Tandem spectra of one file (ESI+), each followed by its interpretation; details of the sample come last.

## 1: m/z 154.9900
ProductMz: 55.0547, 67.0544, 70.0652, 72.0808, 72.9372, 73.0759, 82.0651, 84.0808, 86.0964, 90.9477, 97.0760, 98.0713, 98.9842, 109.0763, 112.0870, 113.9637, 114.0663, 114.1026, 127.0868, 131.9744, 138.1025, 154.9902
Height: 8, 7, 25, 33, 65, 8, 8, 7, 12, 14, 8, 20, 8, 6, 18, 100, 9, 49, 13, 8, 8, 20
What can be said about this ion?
Reads as iron adduct ion (FeC4H7N2O+). This scan alone may not settle the call. (p = 0.92). Eluted at 218 s.

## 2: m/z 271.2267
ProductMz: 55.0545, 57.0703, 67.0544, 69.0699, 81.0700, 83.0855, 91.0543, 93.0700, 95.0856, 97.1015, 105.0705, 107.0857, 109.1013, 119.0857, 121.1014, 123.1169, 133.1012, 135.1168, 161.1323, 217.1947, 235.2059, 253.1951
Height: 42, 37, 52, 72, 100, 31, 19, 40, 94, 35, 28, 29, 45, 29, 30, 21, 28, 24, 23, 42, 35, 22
ann: C4H7+, C4H9+, C5H7+, C5H9+, C6H9+, C6H11+, C7H7+, C7H9+, C7H11+, C7H13+, C8H9+, C8H11+, C8H13+, C9H11+, C9H13+, C9H15+, C10H13+, C10H15+, -, C16H25+, C16H27O+, -
Annotation?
The ion is C16H31O3+. Likely class: Fatty Acyls. (p = 1.00). Eluted at 188 s.

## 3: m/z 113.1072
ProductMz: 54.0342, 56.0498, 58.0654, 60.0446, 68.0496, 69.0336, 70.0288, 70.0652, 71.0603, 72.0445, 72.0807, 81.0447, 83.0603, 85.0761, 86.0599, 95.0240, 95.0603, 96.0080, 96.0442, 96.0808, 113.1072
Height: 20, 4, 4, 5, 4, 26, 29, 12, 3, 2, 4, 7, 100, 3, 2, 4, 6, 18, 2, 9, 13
ann: C3H4N+, -, -, -, -, -, -, C4H8N+, -, -, -, -, C4H7N2+, -, -, -, -, -, -, C6H10N+, C6H13N2+ precursor
Best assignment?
Likely formula C6H12N2 ([M+H]+, ion C6H13N2+). (p = 0.88). Eluted at 273 s.

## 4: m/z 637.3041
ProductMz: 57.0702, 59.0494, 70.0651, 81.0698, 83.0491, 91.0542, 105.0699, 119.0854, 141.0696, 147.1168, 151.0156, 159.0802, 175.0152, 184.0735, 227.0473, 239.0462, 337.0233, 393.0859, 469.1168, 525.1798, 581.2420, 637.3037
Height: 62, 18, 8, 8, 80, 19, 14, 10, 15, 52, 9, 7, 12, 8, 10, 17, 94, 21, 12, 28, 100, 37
ann: C4H9+, C3H7O+, -, C6H9+, C5H7O+, C7H7+, C8H9+, C9H11+, C11H9+, C11H15+, C4H8O4P+, C11H11O+, C6H8O4P+, -, C10H12O4P+, C11H12O4P+, C11H15O8P2+, C15H23O8P2+, C21H27O8P2+, C25H35O8P2+, C29H43O8P2+, C33H51O8P2+ precursor
What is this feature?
Ion formula probably C33H51O8P2+. (p = 0.66). Eluted at 200 s.
Candidates for C33H50O8P2 [M+H]+, with the chance of each: 49% CC(C)(C)c1ccc(OP2(=O)OCC3(CO2)COP(=O)(Oc2ccc(C(C)(C)C)cc2C(C)(C)C)OC3)c(C(C)(C)C)c1 | 51% none of these

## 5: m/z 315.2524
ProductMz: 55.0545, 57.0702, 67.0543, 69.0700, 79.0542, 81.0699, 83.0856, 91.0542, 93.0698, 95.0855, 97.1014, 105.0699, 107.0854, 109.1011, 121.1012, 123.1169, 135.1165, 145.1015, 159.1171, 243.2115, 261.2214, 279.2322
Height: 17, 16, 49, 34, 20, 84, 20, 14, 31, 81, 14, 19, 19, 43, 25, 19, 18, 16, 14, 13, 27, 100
ann: C4H7+, C4H9+, C5H7+, C5H9+, C6H7+, C6H9+, C6H11+, C7H7+, C7H9+, C7H11+, C7H13+, C8H9+, C8H11+, C8H13+, C9H13+, C9H15+, C10H15+, C11H13+, C12H15+, C18H27+, C18H29O+, C18H31O2+
Identity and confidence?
Tentatively the lipid FA 18:1;O2 (C18H34O4, [M+H]+). (p = 0.54). Eluted at 210 s.

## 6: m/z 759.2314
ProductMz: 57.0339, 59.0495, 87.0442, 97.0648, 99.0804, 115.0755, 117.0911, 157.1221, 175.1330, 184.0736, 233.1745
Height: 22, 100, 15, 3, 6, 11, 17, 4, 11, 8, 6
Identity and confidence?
Small ions: 117.0911 C6H13O2+, 115.0755 C6H11O2+, 99.0804 C6H11O+, 87.0442 C4H7O2+, 59.0495 C3H7O+, 57.0339 C3H5O+. Eluted at 308 s.

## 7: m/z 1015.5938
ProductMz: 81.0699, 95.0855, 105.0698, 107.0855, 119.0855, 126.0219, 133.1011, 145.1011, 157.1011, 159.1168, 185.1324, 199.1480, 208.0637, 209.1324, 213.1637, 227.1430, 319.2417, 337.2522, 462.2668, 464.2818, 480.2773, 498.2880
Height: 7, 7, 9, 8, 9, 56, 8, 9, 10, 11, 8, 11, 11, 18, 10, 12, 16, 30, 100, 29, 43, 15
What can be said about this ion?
Small ions: 159.1168 C12H15+, 157.1011 C12H13+, 145.1011 C11H13+, 133.1011 C10H13+, 119.0855 C9H11+, 107.0855 C8H11+, 105.0698 C8H9+, 95.0855 C7H11+, 81.0699 C6H9+. Eluted at 187 s.

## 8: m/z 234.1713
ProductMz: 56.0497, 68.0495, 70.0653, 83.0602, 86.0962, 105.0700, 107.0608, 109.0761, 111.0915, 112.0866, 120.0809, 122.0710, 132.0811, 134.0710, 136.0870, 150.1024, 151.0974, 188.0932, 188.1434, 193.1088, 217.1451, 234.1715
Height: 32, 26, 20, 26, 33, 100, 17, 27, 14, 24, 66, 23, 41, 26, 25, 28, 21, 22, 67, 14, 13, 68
ann: C3H6N+, C4H6N+, C4H8N+, C4H7N2+, C5H12N+, C8H9+, C6H7N2+, C6H9N2+, C6H11N2+, C5H10N3+, C8H10N+, C6H8N3+, C9H10N+, C7H8N3+, C7H10N3+, C8H12N3+, C7H11N4+, -, -, -, C12H17N4+, C12H20N5+ precursor
Best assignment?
Ion formula probably C12H20N5+. This ion alone may not settle the call. (p = 0.78). Eluted at 308 s.

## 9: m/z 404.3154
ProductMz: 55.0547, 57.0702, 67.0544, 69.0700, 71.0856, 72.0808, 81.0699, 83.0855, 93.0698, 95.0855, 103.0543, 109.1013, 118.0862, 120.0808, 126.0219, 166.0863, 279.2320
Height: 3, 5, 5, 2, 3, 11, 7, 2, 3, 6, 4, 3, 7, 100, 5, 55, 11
ann: -, C4H9+, C5H7+, -, -, C4H10N+, C6H9+, -, -, C7H11+, C8H7+, -, C5H12NO2+, C8H10N+, -, C9H12NO2+, C18H31O2+
Annotation?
[M+H]+ of C25H41NO3; probably Phe-C16:0, CCCCCCCCCCCCCCCC(=O)NC(Cc1ccccc1)C(=O)O or a near isomer. Likely class: Carboxylic acids and derivatives. (p = 0.80). Eluted at 198 s.
Candidates for C25H41NO3 [M+H]+, with the chance of each: 80% Phe-C16:0, CCCCCCCCCCCCCCCC(=O)NC(Cc1ccccc1)C(=O)O | 20% none of these

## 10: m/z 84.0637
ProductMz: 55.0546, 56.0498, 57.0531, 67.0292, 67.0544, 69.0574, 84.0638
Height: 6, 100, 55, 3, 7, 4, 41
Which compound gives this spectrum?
Precursor loses HCN to 57.0531. Eluted at 305 s.

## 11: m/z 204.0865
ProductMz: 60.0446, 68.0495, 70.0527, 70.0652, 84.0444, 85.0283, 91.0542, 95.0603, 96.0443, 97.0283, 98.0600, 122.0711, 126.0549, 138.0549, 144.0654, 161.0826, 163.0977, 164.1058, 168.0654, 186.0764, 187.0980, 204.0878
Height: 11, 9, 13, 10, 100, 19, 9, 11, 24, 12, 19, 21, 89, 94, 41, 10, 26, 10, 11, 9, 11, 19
ann: C2H6NO+, C4H6N+, -, C4H8N+, C4H6NO+, C4H5O2+, C7H7+, -, C5H6NO+, C5H5O2+, C5H8NO+, -, C6H8NO2+, C7H8NO2+, C6H10NO3+, -, -, -, C8H10NO3+, C8H12NO4+, -, C8H14NO5+ precursor
What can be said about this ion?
[M+H-H2O]+ of C8H15NO6; probably N-acetylglucosamine, CC(=O)NC1C(O)OC(CO)C(O)C1O or a near isomer. Likely class: Organooxygen compounds. (p = 0.74). Eluted at 228 s.
Candidates for C8H15NO6 [M+H-H2O]+, with the chance of each: 25% N-acetylglucosamine, CC(=O)NC1C(O)OC(CO)C(O)C1O | 5% N-Acetyl-D-Mannosamine, CC(=O)NC(C=O)C(O)C(O)C(O)CO | 70% none of these

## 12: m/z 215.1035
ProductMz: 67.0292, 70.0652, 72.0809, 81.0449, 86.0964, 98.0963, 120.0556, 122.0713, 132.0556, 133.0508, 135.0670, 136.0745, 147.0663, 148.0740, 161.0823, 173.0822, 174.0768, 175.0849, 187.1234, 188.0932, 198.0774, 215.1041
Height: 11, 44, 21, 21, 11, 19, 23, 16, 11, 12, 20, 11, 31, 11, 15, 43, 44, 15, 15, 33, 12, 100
ann: C3H3N2+, C4H8N+, -, C4H5N2+, -, -, C6H6N3+, C6H8N3+, C7H6N3+, C6H5N4+, C6H7N4+, C6H8N4+•, C7H7N4+, C7H8N4+•, C8H9N4+, C9H9N4+, C8H8N5+, C8H9N5+•, -, C9H10N5+, C10H8N5+, C10H11N6+ precursor
What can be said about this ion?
Ion formula probably C10H11N6+. The call may need more than this one scan. (p = 0.84). Eluted at 295 s.

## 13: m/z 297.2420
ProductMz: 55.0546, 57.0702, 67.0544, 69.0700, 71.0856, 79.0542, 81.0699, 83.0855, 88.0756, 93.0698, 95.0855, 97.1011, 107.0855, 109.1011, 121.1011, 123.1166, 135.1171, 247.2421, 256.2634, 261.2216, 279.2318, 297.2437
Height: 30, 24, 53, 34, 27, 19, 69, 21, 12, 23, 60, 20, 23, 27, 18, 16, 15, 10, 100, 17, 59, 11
ann: C4H7+, C4H9+, C5H7+, C5H9+, C5H11+, C6H7+, C6H9+, C6H11+, -, C7H9+, C7H11+, C7H13+, C8H11+, C8H13+, C9H13+, C9H15+, C10H15+, -, -, C18H29O+, C18H31O2+, C18H33O3+ precursor
Which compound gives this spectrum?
The ion is C18H33O3+. (p = 1.00). Eluted at 198 s.

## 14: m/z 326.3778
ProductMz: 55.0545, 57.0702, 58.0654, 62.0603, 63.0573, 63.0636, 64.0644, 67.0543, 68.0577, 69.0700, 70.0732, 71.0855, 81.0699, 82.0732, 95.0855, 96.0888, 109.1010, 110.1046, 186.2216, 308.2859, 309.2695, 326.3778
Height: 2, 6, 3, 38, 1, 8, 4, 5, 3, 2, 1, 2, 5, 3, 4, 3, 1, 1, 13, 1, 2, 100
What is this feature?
The ion is C22H48N+. This scan alone may not settle the call. Eluted at 184 s.

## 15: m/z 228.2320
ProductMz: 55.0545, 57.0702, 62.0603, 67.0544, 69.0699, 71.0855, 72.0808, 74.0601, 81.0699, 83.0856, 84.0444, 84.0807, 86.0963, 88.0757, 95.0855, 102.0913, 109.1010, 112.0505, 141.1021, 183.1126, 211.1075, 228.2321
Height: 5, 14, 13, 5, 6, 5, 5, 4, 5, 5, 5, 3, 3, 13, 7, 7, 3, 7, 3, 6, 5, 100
ann: C4H7+, C4H9+, C2H8NO+, C5H7+, C5H9+, C5H11+, C4H10N+, C3H8NO+, C6H9+, C6H11+, -, C5H10N+, C5H12N+, C4H10NO+, C7H11+, C5H12NO+, C8H13+, -, -, -, -, C14H30NO+ precursor
Which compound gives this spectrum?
Tentatively Tetradecanamide, CCCCCCCCCCCCCC(N)=O or a related isomer (C14H29NO, [M+H]+). (p = 0.58). Eluted at 184 s.
Candidates for C14H29NO [M+H]+, with the chance of each: 58% Tetradecanamide, CCCCCCCCCCCCCC(N)=O | 42% none of these

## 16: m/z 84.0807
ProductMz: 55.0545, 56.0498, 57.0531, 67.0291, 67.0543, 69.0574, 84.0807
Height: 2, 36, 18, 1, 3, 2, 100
ann: C4H7+, C3H6N+, -, -, C5H7+, -, C5H10N+ precursor
What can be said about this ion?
Likely formula C5H9N ([M+H]+, ion C5H10N+). (p = 0.75). Eluted at 264 s.

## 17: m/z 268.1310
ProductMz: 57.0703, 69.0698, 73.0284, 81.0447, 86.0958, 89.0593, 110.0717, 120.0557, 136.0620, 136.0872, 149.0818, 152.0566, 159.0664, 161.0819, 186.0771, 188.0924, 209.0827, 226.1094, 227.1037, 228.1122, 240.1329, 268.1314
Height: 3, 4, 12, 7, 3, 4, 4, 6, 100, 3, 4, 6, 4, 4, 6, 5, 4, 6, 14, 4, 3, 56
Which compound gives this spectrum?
Small ions: 136.0620 C5H6N5+, 120.0557 C6H6N3+, 81.0447 C4H5N2+, 73.0284 C3H5O2+. Possible markers: 136.0620 (protonated adenine). Eluted at 306 s.

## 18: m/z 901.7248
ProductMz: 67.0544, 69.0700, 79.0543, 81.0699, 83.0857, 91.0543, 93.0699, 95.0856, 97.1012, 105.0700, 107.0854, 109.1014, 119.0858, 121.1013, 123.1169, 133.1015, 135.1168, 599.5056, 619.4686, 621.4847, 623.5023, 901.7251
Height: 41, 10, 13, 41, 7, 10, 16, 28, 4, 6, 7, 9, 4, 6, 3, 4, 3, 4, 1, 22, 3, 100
ann: C5H7+, C5H9+, C6H7+, C6H9+, C6H11+, C7H7+, C7H9+, C7H11+, C7H13+, C8H9+, C8H11+, C8H13+, C9H11+, C9H13+, C9H15+, C10H13+, C10H15+, -, -, C39H66NaO4+, -, C57H98NaO6+ precursor
Best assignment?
Ion formula probably C57H98NaO6+. Eluted at 308 s.

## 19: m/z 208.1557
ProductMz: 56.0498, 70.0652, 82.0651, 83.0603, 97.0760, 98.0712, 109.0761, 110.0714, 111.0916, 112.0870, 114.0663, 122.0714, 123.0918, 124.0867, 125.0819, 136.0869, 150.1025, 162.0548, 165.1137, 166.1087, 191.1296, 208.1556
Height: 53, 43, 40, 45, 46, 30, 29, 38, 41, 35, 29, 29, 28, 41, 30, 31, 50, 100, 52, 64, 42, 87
ann: C3H6N+, C4H8N+, C5H8N+, C4H7N2+, C5H9N2+, C4H8N3+, C6H9N2+, C5H8N3+, C6H11N2+, C5H10N3+, -, C6H8N3+, C7H11N2+, C6H10N3+, C5H9N4+, C7H10N3+, C8H12N3+, -, C8H13N4+, C7H12N5+, C10H15N4+, C10H18N5+ precursor
Annotation?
The ion is C10H18N5+. (p = 0.93). Eluted at 319 s.

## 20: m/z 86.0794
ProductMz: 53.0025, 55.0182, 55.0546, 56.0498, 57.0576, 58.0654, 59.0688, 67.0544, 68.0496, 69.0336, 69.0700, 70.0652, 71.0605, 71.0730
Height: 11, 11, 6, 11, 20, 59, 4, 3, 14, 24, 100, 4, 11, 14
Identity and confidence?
Ion formula probably C4H9N2+. The selected precursor is its M+1 isotope peak. Eluted at 324 s.

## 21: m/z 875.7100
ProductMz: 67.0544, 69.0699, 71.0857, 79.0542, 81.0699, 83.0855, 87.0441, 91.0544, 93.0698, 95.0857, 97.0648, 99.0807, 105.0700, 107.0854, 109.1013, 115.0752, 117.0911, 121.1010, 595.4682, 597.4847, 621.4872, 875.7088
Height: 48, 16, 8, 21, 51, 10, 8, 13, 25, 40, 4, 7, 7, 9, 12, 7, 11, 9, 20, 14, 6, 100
ann: C5H7+, C5H9+, C5H11+, C6H7+, C6H9+, C6H11+, C4H7O2+, C7H7+, C7H9+, C7H11+, C6H9O+, C6H11O+, C8H9+, C8H11+, C8H13+, C6H11O2+, C6H13O2+, C9H13+, C37H64NaO4+, C37H66NaO4+, -, C55H96NaO6+ precursor
Annotation?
Ion formula probably C55H96NaO6+. Eluted at 298 s.

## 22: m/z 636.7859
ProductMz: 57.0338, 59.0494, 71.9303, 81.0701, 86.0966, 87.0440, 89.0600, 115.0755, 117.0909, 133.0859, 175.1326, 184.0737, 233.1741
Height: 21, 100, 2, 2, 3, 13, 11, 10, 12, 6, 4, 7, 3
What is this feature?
Small ions: 133.0859 C6H13O3+, 117.0909 C6H13O2+, 115.0755 C6H11O2+, 89.0600 C4H9O2+, 87.0440 C4H7O2+, 59.0494 C3H7O+, 57.0338 C3H5O+. Eluted at 221 s.

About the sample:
Species: Mus musculus
Mass spectrometer: Q Exactive
Preparation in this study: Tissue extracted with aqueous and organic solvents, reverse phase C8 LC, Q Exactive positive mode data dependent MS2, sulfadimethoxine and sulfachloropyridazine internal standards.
Sample: treatment: Trypanosoma cruzi infection; method: C8 reverse phase, positive mode, Q Exactive ddMS2; time: 89 days post infection; material: small intestine contents
Dataset: Mice GIMap Small-Intestine Positive
MassIVE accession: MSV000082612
